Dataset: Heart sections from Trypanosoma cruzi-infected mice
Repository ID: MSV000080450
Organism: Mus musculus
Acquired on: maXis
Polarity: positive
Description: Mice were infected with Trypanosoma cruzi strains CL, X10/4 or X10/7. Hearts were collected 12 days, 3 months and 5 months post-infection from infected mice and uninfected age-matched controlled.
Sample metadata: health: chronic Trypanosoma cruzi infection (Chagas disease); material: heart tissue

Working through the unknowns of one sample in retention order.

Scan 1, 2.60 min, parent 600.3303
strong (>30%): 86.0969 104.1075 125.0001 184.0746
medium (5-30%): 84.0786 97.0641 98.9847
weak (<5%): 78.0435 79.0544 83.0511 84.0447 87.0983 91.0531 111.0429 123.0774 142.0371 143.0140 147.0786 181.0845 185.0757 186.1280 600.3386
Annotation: Likely formula C30H50NO9P ([M+H]+, ion C30H51NO9P+). Class: Glycerophospholipids. (p = 0.70).
Assigned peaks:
  86.0969: C5H12N+
  97.0641: C6H9O+
  98.9847: H4O4P+
  104.1075: C5H14NO+
  181.0845: C10H13O3+

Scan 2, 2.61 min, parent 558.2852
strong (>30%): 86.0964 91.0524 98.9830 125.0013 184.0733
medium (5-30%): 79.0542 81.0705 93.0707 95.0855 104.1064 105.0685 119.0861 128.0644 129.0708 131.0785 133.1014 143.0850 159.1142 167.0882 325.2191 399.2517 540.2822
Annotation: Fragments with one fitting formula: 104.1064 C5H14NO+, 93.0707 C7H9+, 86.0964 C5H12N+, 81.0705 C6H9+. Possible markers: 104.1064 (choline). No formula scored well. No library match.

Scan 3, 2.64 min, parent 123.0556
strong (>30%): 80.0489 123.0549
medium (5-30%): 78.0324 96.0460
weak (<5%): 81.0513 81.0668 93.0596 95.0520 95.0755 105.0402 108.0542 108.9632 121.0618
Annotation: Likely Nicotinamide, NC(=O)c1cccnc1 (C6H6N2O, [M+H]+). Class: Pyridines and derivatives. A better scan would help confirm this. (p = 0.89).
Ranked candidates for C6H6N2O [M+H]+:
  0.89 Nicotinamide, NC(=O)c1cccnc1
  0.11 other
Assigned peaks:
  78.0324: C5H4N+ loss of CH3NO
  80.0489: C5H6N+ loss of HNCO
  96.0460: C5H6NO+ loss of HCN
  123.0549: C6H7N2O+ precursor

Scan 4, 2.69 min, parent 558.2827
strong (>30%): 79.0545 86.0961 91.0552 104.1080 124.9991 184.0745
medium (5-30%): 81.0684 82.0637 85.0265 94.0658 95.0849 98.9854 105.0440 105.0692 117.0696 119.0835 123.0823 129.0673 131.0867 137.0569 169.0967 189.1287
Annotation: Fragments with one fitting formula: 123.0823 C8H11O+, 104.1080 C5H14NO+, 94.0658 C6H8N+, 86.0961 C5H12N+. Possible markers: 104.1080 (choline). No formula scored well. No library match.

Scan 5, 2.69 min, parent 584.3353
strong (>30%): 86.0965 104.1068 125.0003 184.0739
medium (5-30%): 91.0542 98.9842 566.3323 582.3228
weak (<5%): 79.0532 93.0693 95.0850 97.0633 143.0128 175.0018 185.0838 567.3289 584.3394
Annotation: A weak lead: LPC 22:6;O, C30H50NO8P, [M+H]+. (p = 0.57).
Assigned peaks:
  86.0965: C5H12N+
  91.0542: C7H7+
  98.9842: H4O4P+
  104.1068: C5H14NO+
  584.3394: C30H51NO8P+ precursor

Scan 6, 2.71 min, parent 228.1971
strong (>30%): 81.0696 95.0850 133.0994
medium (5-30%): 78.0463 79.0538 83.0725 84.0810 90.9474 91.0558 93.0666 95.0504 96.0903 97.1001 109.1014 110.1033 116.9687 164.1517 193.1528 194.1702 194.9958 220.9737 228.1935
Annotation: Ion formula probably C13H26NO2+. (p = 0.89).
Assigned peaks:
  79.0538: C6H7+ loss of C7H19NO2
  81.0696: C6H9+ loss of C7H17NO2
  84.0810: C5H10N+ loss of C8H16O2
  91.0558: C7H7+ loss of C6H19NO2
  95.0504: C6H7O+ loss of C7H19NO
  95.0850: C7H11+ loss of C6H15NO2
  97.1001: C7H13+ loss of C6H13NO2
  109.1014: C8H13+ loss of C5H13NO2
  133.0994: C10H13+ loss of C3H13NO2
  228.1935: C13H26NO2+ precursor

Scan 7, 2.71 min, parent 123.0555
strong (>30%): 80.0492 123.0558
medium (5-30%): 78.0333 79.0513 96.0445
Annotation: Likely Nicotinamide, NC(=O)c1cccnc1 (C6H6N2O, [M+H]+). Class: Pyridines and derivatives. (p = 0.89).
Ranked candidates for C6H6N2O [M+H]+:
  0.89 Nicotinamide, NC(=O)c1cccnc1
  0.11 other
Assigned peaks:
  78.0333: C5H4N+ loss of CH3NO
  80.0492: C5H6N+ loss of HNCO
  96.0445: C5H6NO+ loss of HCN
  123.0558: C6H7N2O+ precursor

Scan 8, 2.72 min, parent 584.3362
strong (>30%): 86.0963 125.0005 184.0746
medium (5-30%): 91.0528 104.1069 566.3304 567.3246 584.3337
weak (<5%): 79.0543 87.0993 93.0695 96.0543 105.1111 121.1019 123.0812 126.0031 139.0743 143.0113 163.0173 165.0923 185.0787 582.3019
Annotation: A weak lead: LPC 22:6;O, C30H50NO8P, [M+H]+. (p = 0.57).
Assigned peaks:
  79.0543: C6H7+
  86.0963: C5H12N+
  91.0528: C7H7+
  104.1069: C5H14NO+
  123.0812: C8H11O+
  566.3304: C30H49NO7P+ loss of H2O
  584.3337: C30H51NO8P+ precursor

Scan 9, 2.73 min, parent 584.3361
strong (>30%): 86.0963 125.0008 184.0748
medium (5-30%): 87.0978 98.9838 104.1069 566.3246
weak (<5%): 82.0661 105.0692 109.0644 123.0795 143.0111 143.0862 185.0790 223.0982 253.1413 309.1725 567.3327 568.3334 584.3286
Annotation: A weak lead: LPC 22:6;O, C30H50NO8P, [M+H]+. (p = 0.57).
Assigned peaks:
  86.0963: C5H12N+
  98.9838: H4O4P+
  104.1069: C5H14NO+
  566.3246: C30H49NO7P+ loss of H2O
  584.3286: C30H51NO8P+ precursor

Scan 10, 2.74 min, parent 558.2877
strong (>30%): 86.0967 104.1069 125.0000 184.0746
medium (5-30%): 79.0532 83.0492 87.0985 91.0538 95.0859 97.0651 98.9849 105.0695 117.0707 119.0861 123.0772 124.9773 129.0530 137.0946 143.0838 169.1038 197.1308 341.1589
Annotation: Fragments with one fitting formula: 104.1069 C5H14NO+, 86.0967 C5H12N+. Possible markers: 104.1069 (choline). No formula scored well. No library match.

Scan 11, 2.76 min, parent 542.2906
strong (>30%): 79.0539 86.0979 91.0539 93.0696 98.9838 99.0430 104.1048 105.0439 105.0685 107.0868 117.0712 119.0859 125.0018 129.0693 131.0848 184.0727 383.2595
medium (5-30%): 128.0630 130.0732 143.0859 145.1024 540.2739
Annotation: Fragments with one fitting formula: 107.0868 C8H11+, 86.0979 C5H12N+. No formula scored well. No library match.

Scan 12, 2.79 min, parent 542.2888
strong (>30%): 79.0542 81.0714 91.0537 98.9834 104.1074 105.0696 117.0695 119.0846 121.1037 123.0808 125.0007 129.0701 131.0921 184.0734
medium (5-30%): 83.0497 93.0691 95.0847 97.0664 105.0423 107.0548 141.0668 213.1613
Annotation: Fragments with one fitting formula: 104.1074 C5H14NO+, 81.0714 C6H9+. Possible markers: 104.1074 (choline). No formula scored well. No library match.

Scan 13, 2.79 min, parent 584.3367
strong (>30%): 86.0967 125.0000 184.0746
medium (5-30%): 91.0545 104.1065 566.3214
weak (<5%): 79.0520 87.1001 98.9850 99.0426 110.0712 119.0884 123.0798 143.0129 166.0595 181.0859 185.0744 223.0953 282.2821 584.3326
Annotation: A weak lead: LPC 22:6;O, C30H50NO8P, [M+H]+. (p = 0.57).
Assigned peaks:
  86.0967: C5H12N+
  91.0545: C7H7+
  104.1065: C5H14NO+
  566.3214: C30H49NO7P+ loss of H2O
  584.3326: C30H51NO8P+ precursor

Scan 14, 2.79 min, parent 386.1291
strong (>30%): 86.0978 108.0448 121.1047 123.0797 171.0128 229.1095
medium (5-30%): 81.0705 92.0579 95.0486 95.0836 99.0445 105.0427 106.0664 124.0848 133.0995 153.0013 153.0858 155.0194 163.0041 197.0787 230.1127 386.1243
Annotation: Likely formula C18H19N5O3S ([M+H]+, ion C18H20N5O3S+). A better scan would help confirm this. (p = 0.74).
Ranked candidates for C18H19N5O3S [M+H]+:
  0.14 COc1ccc(C)c(Nc2nccnc2NS(=O)(=O)c2cccc(N)c2)c1
  0.06 Nc1ccc(S(=O)(=O)Nc2nc3ccccc3nc2N2CCOCC2)cc1
  0.80 other
Assigned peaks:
  81.0705: C6H9+
  86.0978: C5H12N+
  95.0486: C6H7O+
  99.0445: C5H7O2+
  106.0664: C7H8N+
  108.0448: C6H6NO+
  123.0797: C8H11O+
  133.0995: C10H13+
  153.0013: C7H5O2S+
  155.0194: C4H3N4O3+
  171.0128: C7H7O3S+
  386.1243: C18H20N5O3S+ precursor

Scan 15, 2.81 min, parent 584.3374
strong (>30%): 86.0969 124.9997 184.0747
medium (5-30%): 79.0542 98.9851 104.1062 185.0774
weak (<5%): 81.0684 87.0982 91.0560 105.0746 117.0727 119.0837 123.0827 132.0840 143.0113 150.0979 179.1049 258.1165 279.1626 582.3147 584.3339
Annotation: A weak lead: LPC 22:6;O, C30H50NO8P, [M+H]+. (p = 0.57).
Assigned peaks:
  79.0542: C6H7+
  86.0969: C5H12N+
  98.9851: H4O4P+
  104.1062: C5H14NO+
  179.1049: C11H15O2+
  584.3339: C30H51NO8P+ precursor

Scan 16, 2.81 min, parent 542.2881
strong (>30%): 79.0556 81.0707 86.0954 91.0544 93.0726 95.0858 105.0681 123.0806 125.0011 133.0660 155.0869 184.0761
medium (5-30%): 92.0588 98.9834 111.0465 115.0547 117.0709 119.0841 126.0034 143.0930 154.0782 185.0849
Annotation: Fragments with one fitting formula: 86.0954 C5H12N+, 81.0707 C6H9+, 79.0556 C6H7+. No formula scored well. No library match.

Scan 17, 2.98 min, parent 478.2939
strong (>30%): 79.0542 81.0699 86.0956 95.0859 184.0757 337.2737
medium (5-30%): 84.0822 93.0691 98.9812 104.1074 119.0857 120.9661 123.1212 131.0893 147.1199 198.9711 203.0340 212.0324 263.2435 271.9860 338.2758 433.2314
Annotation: Ion formula probably C23H45NO7P+. Class: Glycerophospholipids. (p = 0.79).
Assigned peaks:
  79.0542: C6H7+
  81.0699: C6H9+
  84.0822: C5H10N+
  86.0956: C5H12N+
  93.0691: C7H9+
  95.0859: C7H11+
  104.1074: C5H14NO+
  119.0857: C9H11+
  337.2737: C21H37O3+ loss of C2H8NO4P
  433.2314: C21H38O7P+ loss of C2H7N

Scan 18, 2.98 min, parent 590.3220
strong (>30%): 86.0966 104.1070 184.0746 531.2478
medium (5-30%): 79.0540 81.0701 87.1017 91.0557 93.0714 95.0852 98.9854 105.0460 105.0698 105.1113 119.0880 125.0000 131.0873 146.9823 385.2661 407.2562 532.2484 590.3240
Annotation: A weak lead: LPC 22:6, C30H50NO7P, [M+Na]+. (p = 0.66).
Assigned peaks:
  79.0540: C6H7+
  81.0701: C6H9+
  86.0966: C5H12N+
  91.0557: C7H7+
  93.0714: C7H9+
  95.0852: C7H11+
  104.1070: C5H14NO+
  105.0698: C8H9+
  131.0873: C10H11+
  146.9823: C2H5NaO4P+
  531.2478: C27H41NaO7P+ loss of C3H9N
  590.3240: C30H50NNaO7P+ precursor

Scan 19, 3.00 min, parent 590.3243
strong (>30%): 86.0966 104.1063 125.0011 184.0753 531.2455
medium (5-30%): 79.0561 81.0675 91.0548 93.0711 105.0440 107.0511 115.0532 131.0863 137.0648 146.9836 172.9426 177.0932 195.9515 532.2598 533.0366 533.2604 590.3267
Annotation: A weak lead: LPC 22:6, C30H50NO7P, [M+Na]+. A better scan would help confirm this. (p = 0.66).
Assigned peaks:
  79.0561: C6H7+
  86.0966: C5H12N+
  91.0548: C7H7+
  93.0711: C7H9+
  104.1063: C5H14NO+
  107.0511: C7H7O+
  131.0863: C10H11+
  177.0932: C11H13O2+
  531.2455: C27H41NaO7P+ loss of C3H9N
  590.3267: C30H50NNaO7P+ precursor

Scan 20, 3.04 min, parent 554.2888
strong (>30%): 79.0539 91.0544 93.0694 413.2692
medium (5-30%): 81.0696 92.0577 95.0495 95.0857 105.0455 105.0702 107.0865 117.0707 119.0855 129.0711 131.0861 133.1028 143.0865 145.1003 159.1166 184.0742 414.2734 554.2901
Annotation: Neutral losses: C2H8NO4P to 413.2692. Fragments with one fitting formula: 107.0865 C8H11+. Ranked ion formulas (unconfirmed): C35H40NO5+ (95% of fragment height). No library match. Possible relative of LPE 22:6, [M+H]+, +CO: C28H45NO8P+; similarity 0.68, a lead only.

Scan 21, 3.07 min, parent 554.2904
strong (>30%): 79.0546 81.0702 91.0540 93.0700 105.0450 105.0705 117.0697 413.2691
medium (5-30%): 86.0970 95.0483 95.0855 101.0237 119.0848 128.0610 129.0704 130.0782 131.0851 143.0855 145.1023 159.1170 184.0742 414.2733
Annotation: Neutral losses: C2H8NO4P to 413.2691. Fragments with one fitting formula: 86.0970 C5H12N+. Ranked ion formulas (unconfirmed): C35H40NO5+ (94% of fragment height). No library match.

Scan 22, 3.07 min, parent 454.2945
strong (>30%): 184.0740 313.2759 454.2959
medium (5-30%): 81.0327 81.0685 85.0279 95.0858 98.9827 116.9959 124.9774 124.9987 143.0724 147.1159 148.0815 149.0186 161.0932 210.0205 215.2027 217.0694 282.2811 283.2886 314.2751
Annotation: Ion formula probably C21H45NO7P+. Class: Glycerophospholipids. (p = 0.58).
Assigned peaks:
  81.0327: C5H5O+
  81.0685: C6H9+
  85.0279: C4H5O2+
  95.0858: C7H11+
  98.9827: H4O4P+
  147.1159: C11H15+
  215.2027: C13H27O2+
  282.2811: C18H36NO+ loss of C3H9O6P
  313.2759: C19H37O3+ loss of C2H8NO4P
  454.2959: C21H45NO7P+ precursor
